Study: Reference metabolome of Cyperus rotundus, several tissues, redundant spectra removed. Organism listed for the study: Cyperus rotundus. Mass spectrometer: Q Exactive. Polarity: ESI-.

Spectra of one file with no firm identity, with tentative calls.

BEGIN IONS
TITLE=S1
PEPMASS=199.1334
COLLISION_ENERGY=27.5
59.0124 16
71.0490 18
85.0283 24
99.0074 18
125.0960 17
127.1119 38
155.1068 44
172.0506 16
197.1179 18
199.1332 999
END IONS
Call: Unknown.

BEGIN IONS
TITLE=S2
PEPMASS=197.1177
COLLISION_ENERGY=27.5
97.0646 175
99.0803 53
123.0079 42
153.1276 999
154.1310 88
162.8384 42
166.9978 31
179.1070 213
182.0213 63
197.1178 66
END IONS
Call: Precursor loses H2O to 179.1070, CO2 to 153.1276.

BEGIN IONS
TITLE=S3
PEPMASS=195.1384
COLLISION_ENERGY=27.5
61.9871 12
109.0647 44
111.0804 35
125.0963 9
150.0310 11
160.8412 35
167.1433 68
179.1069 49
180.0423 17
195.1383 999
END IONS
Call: Precursor loses CO to 167.1433.

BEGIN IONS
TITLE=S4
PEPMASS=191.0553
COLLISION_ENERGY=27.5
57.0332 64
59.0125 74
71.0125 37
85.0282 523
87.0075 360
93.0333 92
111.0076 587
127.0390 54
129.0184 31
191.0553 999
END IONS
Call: Ion formula probably C7H11O6-. The call may need more than this one scan.

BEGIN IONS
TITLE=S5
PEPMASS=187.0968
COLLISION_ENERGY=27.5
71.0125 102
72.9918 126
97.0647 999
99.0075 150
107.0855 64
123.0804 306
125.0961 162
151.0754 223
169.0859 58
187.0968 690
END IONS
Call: Precursor loses 2 H2O to 151.0754, CH2O2 + H2O to 123.0804.

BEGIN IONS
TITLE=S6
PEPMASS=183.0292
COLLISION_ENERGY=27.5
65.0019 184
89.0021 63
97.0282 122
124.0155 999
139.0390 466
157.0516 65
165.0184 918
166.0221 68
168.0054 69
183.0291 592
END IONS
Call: Precursor loses H2O to 165.0184, CO2 to 139.0390, C3H2O3 to 97.0282.

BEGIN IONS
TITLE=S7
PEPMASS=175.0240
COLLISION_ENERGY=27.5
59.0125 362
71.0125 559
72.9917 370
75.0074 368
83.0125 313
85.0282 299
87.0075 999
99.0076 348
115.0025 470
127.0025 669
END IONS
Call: Ion formula probably C6H7O6-.

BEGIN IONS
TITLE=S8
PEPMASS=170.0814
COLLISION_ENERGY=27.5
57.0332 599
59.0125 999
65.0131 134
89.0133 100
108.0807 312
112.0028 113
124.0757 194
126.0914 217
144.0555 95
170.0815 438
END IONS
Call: Precursor loses CO2 to 126.0914, CH2O2 to 124.0757.

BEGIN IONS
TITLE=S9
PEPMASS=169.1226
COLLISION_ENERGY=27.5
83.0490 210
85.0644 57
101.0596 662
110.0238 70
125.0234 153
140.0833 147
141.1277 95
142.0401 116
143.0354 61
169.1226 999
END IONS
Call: Precursor loses CO to 141.1277, C5H8 to 101.0596. By mass alone: 140.0833 C6H10N3O-.

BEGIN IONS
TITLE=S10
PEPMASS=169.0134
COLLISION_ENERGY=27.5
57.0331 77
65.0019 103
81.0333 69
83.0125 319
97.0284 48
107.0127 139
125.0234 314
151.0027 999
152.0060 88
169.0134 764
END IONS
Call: Precursor loses H2O to 151.0027, CO2 to 125.0234, C3H2O3 to 83.0125.

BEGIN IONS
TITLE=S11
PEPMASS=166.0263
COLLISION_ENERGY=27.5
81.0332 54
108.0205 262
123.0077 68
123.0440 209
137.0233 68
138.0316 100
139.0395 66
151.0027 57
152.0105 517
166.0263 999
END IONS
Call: Precursor loses CO to 138.0316. By mass alone: 108.0205 C4H2N3O-.

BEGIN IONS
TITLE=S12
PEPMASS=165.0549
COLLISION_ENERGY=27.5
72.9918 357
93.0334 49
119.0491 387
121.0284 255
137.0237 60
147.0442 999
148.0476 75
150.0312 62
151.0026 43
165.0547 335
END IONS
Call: Precursor loses H2O to 147.0442, CH2O2 to 119.0491. By mass alone: 150.0312 C6H4N3O2-.

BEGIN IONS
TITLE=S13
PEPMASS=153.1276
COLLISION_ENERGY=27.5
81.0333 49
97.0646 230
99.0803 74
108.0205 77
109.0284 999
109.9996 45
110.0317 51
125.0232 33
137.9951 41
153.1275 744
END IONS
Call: Precursor loses C4H8 to 97.0646.

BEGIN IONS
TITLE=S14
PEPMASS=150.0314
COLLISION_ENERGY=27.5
59.0125 86
71.0125 169
89.0232 98
107.0491 155
108.0205 119 C4H2N3O- (loss of C2H2O)
121.0286 102 C5H3N3O-•
122.0369 98 C5H4N3O- (loss of CO)
123.0441 332
136.0156 999
150.0312 777 C6H4N3O2- (precursor)
END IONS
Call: Ion C6H4N3O2-, likely [M-H]- of C6H5N3O2; structure open.

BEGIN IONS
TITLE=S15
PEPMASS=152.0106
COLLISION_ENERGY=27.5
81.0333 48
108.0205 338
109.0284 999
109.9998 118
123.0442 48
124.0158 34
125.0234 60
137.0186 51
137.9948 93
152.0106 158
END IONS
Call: Precursor loses C2H2O to 109.9998, CO2 to 108.0205. By mass alone: 108.0205 C4H2N3O-.

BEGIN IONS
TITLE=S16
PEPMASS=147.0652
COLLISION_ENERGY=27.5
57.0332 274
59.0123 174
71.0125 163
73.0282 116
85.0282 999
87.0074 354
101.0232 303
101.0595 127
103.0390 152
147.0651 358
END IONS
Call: Precursor loses CH2O2 to 101.0595, C2H6O to 101.0232.

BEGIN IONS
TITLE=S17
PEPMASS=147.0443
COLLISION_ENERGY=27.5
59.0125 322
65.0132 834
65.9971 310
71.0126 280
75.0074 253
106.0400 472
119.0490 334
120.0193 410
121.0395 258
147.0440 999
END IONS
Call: Precursor loses CO to 119.0490.

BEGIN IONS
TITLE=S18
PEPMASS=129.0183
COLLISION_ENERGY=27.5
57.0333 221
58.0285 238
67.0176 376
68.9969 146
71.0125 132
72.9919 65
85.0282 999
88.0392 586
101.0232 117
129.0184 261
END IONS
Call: Precursor loses CO to 101.0232, CO2 to 85.0282, C2H4O2 to 68.9969.

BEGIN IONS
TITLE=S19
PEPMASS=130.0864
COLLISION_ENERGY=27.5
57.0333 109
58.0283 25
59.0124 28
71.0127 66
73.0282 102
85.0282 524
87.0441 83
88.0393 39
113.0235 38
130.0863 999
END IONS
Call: Precursor loses C2H7N to 85.0282, C3H9N to 71.0127.

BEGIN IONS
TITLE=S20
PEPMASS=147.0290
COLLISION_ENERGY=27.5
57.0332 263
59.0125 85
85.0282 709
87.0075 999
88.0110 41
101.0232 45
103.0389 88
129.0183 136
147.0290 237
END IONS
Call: Ion formula C5H7O5-; adduct and structure open.

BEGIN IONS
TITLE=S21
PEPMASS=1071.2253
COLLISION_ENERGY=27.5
151.0027 141
243.0296 97 C13H7O5-
255.0296 264
271.0247 559
285.0403 727 C15H9O6-
300.0273 865 C15H8O7-•
301.0345 331 C15H9O7-
461.0724 295 C21H17O12-
609.1456 999 C27H29O16-
610.1489 96
END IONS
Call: Ion formula probably C48H47O28-.

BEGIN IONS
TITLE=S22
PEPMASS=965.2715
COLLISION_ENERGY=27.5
132.0207 126
134.0363 188
141.0182 102
160.0157 400
175.0392 416 C10H7O3-
193.0499 228 C10H9O4-
226.0630 999 C14H10O3-•
227.0665 89
241.0866 641 C15H13O3-
723.1777 319 C32H35O19-
END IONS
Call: Ion formula probably C47H49O22-.

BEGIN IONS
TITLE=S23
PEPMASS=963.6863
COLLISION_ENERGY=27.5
81.0333 63
83.0490 142
224.1769 26
225.1603 103 C12H21N2O2-
451.3287 80
903.6647 999 C48H87N8O8- (loss of C2H4O2)
904.6681 290
END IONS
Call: Tentatively O=C1CCCCC(=O)NCCCCCCNC(=O)CCCCC(=O)NCCCCCCNC(=O)CCCCC(=O)NCCCCCCNC(=O)CCCCC(=O)NCCCCCCN1 (C48H88N8O8, [M+CH3COO]-).
Chance of each structure for C48H88N8O8 [M+CH3COO]-: 0.68 O=C1CCCCC(=O)NCCCCCCNC(=O)CCCCC(=O)NCCCCCCNC(=O)CCCCC(=O)NCCCCCCNC(=O)CCCCC(=O)NCCCCCCN1; 0.32 other

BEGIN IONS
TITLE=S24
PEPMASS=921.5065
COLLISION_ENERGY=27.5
71.0125 143
99.0076 179
181.1228 140 C11H17O2-
207.1020 448 C12H15O3-
225.1126 632 C12H17O4-
243.1235 192 C12H19O5-
255.2327 599 C16H31O2-
605.2458 172 C27H41O15-
861.4843 999 C43H73O17- (loss of C2H4O2)
862.4869 205
END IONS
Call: Ion formula probably C45H77O19-.

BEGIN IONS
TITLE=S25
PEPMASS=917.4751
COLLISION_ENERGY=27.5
71.0126 190
89.0232 122
101.0232 130
197.1175 402 C11H17O3-
209.1176 999 C12H17O3-
227.1283 133 C12H19O4-
291.1966 139 C18H27O3-
309.2070 745 C18H29O4-
397.1347 395 C15H25O12-
415.1457 154 C15H27O13-
END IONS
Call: Ion formula probably C45H73O19-.

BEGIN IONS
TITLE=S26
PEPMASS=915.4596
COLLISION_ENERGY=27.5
71.0126 234
89.0232 181
101.0232 154
197.1178 232 C11H17O3-
209.1176 999 C12H17O3-
227.1285 174 C12H19O4-
289.1811 342 C18H25O3-
307.1919 393 C18H27O4-
397.1348 292 C15H25O12-
915.4600 409 C45H71O19- (precursor)
END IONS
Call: Ion formula probably C45H71O19-.

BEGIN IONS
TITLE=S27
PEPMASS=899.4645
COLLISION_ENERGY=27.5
71.0125 341
75.0074 344
87.0074 323
115.0025 487
171.1019 205 C9H15O3-
175.0239 775 C6H7O6-
197.1175 695 C11H17O3-
277.2171 884 C18H29O2-
781.4382 550 C41H65O14-
899.4639 999 C45H71O18- (precursor)
END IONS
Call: Ion formula probably C45H71O18-.

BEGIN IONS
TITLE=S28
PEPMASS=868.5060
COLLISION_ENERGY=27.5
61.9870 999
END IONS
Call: Ion formula probably C45H74NO15-.

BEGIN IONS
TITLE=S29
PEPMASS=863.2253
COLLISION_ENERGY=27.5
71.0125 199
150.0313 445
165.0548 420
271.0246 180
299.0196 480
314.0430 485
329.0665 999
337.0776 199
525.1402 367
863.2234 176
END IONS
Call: By mass alone: 150.0313 C6H4N3O2-.

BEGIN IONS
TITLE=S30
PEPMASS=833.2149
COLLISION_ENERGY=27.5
133.0284 92
284.0327 69
297.0403 123 C16H9O6-
298.0474 71
299.0558 137 C16H11O6-
327.0509 893 C17H11O7-
328.0541 77
357.0614 239 C18H13O8-
447.0930 999 C21H19O11-
448.0965 109
END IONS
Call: Ion formula probably C38H41O21-.
